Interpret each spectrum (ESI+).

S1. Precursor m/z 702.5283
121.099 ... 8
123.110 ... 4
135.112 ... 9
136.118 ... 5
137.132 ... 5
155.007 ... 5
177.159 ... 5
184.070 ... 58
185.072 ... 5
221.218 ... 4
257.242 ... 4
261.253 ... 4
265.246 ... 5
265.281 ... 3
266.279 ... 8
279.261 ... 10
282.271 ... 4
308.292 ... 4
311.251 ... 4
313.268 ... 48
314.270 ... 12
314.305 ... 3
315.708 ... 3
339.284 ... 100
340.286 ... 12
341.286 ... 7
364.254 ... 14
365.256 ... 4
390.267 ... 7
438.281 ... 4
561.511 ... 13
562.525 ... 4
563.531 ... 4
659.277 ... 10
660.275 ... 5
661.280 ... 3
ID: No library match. No confident formula. Mass differences fit C2H8NO4P to 561.511. Fragments with one fitting formula: 135.112 C5H15N2O2+. Observed at 588 s.

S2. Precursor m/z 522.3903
104.111 ... 4
107.087 ... 2
136.017 ... 2
142.026 ... 6 "C2H9NO4P+"
155.010 ... 10 "C3H8O5P+"
156.970 ... 2
166.066 ... 3
170.187 ... 2
182.972 ... 2
184.074 ... 14
185.078 ... 3
199.049 ... 3
225.093 ... 2
229.029 ... 2
250.284 ... 2
298.975 ... 2
318.291 ... 2
319.185 ... 2
334.711 ... 2
344.118 ... 2
349.304 ... 3
350.377 ... 100 "C24H48N+"
351.380 ... 25
352.386 ... 9
361.206 ... 2
368.388 ... 31 "C24H50NO+"
369.390 ... 5
447.036 ... 2
448.350 ... 7
449.349 ... 3
479.339 ... 2
503.945 ... 2
504.377 ... 10 "C27H55NO5P+ (loss of H2O)"
505.397 ... 2
506.360 ... 2
522.390 ... 22 "precursor"
ID: Tentatively the lipid LPE O-22:1 (C27H56NO6P, [M+H]+). A better scan would help confirm this. Estimated probability 0.54. Observed at 536 s.

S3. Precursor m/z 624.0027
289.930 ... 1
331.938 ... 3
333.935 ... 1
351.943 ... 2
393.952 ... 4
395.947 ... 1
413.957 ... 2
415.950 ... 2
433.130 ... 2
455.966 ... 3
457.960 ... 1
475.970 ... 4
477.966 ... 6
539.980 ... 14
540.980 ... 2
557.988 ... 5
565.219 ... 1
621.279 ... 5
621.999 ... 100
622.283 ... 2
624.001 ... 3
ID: Reads as inorganic or metal-containing ion. Estimated probability 0.80. Observed at 573 s.

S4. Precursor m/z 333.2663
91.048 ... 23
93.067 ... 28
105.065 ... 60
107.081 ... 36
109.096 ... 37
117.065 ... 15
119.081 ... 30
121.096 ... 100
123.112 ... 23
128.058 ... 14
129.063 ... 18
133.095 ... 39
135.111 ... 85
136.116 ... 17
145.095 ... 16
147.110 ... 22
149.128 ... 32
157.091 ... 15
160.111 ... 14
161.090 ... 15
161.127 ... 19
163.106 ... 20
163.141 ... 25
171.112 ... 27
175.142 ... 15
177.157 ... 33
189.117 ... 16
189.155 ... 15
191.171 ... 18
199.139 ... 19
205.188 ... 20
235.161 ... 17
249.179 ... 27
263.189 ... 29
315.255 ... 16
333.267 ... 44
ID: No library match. No confident formula. Mass differences fit H2O to 315.255. Fragments with one fitting formula: 121.096 C4H13N2O2+, 119.081 C4H11N2O2+, 117.065 C4H9N2O2+, 107.081 C3H11N2O2+, 105.065 C3H9N2O2+. Observed at 568 s.

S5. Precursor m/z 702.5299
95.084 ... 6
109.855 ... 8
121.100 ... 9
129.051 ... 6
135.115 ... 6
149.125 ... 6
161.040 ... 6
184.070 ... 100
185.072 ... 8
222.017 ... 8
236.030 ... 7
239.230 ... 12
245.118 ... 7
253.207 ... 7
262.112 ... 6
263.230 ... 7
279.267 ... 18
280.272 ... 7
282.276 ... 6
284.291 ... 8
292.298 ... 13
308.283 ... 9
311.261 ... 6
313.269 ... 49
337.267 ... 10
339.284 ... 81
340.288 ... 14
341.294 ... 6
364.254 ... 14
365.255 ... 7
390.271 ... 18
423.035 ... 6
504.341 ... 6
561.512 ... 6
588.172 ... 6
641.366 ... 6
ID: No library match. No confident formula. Fragments with one fitting formula: 135.115 C10H15+, 121.100 C9H13+. Observed at 525 s.

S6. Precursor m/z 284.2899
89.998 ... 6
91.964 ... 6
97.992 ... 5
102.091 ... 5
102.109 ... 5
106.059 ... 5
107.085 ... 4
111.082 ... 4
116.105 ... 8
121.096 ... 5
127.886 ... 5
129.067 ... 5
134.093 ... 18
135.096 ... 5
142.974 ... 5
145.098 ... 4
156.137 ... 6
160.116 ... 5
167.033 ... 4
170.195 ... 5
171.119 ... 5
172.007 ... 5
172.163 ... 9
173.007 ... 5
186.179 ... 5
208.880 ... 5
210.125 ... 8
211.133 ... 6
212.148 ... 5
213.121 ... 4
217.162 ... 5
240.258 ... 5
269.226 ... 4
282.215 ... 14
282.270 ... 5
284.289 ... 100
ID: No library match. No confident formula. Observed at 553 s.

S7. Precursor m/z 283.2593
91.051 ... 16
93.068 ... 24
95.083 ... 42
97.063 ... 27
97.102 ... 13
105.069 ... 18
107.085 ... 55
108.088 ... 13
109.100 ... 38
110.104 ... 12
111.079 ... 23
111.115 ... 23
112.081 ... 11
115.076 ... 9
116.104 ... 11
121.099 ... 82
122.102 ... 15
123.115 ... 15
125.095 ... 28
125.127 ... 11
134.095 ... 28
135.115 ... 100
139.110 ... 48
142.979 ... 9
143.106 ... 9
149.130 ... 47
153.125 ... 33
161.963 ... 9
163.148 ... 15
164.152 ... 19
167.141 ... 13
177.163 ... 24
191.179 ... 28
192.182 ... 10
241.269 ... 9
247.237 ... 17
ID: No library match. No confident formula. Mass differences fit 2 H2O to 247.237. Observed at 563 s.

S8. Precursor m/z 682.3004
145.092 ... 10
170.071 ... 10
184.055 ... 22
229.123 ... 11
239.029 ... 21 "C12H8NaO4+"
260.966 ... 11
283.252 ... 11
285.172 ... 11
295.086 ... 12
298.791 ... 10
301.035 ... 10
315.295 ... 11
331.019 ... 11
336.992 ... 10
338.993 ... 11
393.051 ... 47
394.050 ... 22
395.114 ... 10
469.082 ... 11 "C24H18N2NaO5S+"
524.815 ... 10
525.132 ... 26 "C27H24N3NaO5S+•"
526.133 ... 39
526.188 ... 14
530.746 ... 10
575.278 ... 10
581.193 ... 47 "C31H32N3NaO5S+•"
582.193 ... 82
583.197 ... 62 "C30H32N4NaO5S+ (loss of C6H13N)"
584.206 ... 11
637.244 ... 48 "C34H38N4NaO5S+ (loss of C2H7N)"
638.249 ... 100 "C34H39N4NaO5S+•"
639.254 ... 10
643.236 ... 15
661.400 ... 10
670.715 ... 10
679.417 ... 13
ID: Tentative composition C36H45N5NaO5S+. Estimated probability 0.58. Observed at 583 s.
Ranked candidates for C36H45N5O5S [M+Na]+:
  Beclabuvir, COc1ccc2c(c1)C1CC1(C(=O)N1C3CCC1CN(C)C3)Cn1c-2c(C2CCCCC2)c2ccc(C(=O)NS(=O)(=O)N(C)C)cc21 0.47
  other 0.53

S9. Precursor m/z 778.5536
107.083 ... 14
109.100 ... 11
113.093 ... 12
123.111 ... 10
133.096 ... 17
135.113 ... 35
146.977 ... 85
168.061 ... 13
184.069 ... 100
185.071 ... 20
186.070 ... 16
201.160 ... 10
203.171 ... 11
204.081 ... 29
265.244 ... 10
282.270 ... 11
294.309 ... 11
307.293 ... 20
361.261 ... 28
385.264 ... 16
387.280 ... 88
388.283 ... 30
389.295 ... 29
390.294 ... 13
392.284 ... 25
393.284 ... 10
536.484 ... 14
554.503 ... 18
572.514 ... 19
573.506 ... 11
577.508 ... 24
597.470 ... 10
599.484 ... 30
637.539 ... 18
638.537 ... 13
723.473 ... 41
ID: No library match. No confident formula. Fragments with one fitting formula: 133.096 C5H13N2O2+. Observed at 528 s.

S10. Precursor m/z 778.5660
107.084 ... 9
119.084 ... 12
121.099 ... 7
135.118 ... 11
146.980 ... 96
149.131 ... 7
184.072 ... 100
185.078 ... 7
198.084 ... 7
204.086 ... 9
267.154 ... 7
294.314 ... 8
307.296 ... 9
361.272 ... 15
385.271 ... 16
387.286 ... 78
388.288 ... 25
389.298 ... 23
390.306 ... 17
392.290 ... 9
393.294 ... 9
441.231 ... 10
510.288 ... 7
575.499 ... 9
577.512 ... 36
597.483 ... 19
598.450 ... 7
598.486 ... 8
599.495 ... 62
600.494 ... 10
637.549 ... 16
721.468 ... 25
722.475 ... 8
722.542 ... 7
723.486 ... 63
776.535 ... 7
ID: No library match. No confident formula. Fragments with one fitting formula: 149.131 C11H17+, 119.084 C9H11+, 107.084 C8H11+. Observed at 562 s.

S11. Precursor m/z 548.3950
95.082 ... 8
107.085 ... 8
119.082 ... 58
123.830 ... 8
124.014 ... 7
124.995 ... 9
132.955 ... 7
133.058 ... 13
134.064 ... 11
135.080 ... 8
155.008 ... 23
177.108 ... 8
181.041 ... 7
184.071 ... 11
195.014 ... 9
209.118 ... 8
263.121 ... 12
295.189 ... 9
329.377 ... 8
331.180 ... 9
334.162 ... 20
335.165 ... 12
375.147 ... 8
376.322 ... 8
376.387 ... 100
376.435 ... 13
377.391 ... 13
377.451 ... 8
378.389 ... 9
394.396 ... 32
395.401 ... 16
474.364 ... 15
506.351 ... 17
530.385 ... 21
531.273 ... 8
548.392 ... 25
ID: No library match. No confident formula. Mass differences fit H2O to 530.385. Fragments with one fitting formula: 135.080 C9H11O+, 107.085 C8H11+. Observed at 548 s.

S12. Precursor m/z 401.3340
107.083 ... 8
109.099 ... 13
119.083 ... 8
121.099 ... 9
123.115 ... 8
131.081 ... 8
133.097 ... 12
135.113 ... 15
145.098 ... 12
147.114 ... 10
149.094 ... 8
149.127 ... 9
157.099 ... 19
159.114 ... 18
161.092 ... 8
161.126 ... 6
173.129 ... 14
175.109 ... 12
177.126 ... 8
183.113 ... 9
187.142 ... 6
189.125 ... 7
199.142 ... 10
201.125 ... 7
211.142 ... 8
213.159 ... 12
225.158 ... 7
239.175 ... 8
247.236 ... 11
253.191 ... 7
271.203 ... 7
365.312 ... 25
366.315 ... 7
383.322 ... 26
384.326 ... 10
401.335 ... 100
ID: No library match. No confident formula. Mass differences fit H2O to 383.322, 2 H2O to 365.312. Fragments with one fitting formula: 149.127 C6H17N2O2+, 123.115 C9H15+. Observed at 575 s.

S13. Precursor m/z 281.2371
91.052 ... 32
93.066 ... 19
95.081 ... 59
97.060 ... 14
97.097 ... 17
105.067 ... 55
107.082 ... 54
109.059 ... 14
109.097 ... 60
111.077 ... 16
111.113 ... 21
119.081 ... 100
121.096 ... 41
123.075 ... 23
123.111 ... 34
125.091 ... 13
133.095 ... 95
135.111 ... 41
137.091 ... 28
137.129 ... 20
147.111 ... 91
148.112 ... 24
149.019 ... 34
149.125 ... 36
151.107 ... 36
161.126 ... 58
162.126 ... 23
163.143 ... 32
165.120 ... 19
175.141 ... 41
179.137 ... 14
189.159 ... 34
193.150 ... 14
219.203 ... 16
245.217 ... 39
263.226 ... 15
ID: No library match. No confident formula. Mass differences fit H2O to 263.226, 2 H2O to 245.217. Observed at 520 s.

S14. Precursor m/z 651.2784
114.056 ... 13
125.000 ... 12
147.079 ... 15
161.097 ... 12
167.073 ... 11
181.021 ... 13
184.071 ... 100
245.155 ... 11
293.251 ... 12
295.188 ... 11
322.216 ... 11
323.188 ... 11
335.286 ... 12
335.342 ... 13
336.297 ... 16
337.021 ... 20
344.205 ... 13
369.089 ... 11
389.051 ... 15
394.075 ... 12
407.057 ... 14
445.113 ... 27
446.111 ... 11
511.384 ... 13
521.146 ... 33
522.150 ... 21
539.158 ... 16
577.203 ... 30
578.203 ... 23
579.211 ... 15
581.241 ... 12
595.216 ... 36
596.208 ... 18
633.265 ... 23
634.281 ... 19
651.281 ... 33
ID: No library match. Candidate ion formulas, none certain: C37H39N4O7+ 0.10. Mass differences fit H2O to 633.265, C4H8 to 595.216. Observed at 532 s.

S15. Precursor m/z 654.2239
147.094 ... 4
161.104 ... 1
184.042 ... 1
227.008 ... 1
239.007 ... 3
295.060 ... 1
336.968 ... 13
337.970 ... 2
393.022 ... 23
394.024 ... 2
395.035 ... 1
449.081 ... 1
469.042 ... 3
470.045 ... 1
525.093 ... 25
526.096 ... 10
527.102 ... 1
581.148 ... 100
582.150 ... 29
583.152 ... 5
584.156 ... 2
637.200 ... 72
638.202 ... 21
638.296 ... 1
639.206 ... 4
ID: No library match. Candidate ion formulas, none certain: C30H35F3N3O10+ 0.09. Observed at 581 s.

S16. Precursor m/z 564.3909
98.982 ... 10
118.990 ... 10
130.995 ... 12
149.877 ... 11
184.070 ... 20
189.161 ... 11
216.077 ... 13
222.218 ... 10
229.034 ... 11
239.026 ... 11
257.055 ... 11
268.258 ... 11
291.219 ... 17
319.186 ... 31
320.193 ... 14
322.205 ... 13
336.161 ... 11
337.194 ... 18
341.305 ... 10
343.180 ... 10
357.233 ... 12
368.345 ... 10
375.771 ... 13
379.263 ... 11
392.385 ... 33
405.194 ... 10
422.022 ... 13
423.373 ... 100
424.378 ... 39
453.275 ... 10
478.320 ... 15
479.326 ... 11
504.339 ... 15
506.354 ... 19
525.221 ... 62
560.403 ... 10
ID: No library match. No confident formula. Mass differences fit C2H8NO4P to 423.373. Observed at 526 s.

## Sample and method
Species: Homo sapiens
Acquired on: maXis
Material: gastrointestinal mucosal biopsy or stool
Method: organic extract, maXis
Title: Human dataset
Accession: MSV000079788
